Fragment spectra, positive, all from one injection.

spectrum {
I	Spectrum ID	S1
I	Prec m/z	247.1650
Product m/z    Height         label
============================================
124.086        100            C6H10N3+
148.086        26             C8H10N3+ (C4H9N3 lost)
107.058        10
125.088        9
165.111        8
245.188        4
206.141        2
149.088        2
}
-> Ion formula probably C12H19N6+. Retention time: 841 s.

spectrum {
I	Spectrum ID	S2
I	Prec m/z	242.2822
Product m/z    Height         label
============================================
142.159        100            C9H20N+
242.282        86             C16H36N+ precursor
100.110        43             C6H14N+
186.223        35             C12H28N+ (C4H8 lost)
184.204        28             C12H26N+ (C4H10 lost)
187.223        18
200.092        13
128.141        12
143.156        12
198.219        10
}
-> [M]+ of C16H36N; best candidate, uncertain: Tetrabutylammonium, CCCC[N+](CCCC)(CCCC)CCCC. Likely class: Organonitrogen compounds. Retention time: 842 s.
Candidates for C16H36N [M]+, with the chance of each: Tetrabutylammonium, CCCC[N+](CCCC)(CCCC)CCCC: 58%; other: 42%

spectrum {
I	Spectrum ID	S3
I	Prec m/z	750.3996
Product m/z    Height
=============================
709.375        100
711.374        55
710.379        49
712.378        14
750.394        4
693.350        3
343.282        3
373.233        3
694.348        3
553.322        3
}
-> Formula candidates: C46H56NO8+, score 0.09. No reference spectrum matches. Retention time: 770 s.

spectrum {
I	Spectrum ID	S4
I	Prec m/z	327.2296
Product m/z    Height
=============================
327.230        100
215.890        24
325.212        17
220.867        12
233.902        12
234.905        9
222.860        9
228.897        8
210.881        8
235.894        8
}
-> Formula: undetermined. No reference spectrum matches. Retention time: 830 s.

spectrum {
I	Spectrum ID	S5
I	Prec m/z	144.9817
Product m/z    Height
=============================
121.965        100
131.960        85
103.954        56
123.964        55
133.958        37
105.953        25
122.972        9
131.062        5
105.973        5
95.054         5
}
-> Reads as inorganic or metal-containing ion. Retention time: 841 s.

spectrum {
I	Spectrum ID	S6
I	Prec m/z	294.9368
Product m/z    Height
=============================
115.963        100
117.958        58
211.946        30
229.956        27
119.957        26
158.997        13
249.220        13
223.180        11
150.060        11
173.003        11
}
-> Formula: undetermined. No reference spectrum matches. Retention time: 771 s.

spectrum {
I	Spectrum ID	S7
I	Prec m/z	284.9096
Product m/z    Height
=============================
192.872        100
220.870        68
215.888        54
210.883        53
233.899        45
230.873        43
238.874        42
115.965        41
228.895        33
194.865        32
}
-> Reads as inorganic or metal-containing ion. A better scan would help confirm this. Retention time: 816 s.

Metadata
MS platform: maXis
This injection: run type: blank
Project: Cave Bacteria Metabolic Profiling
Repository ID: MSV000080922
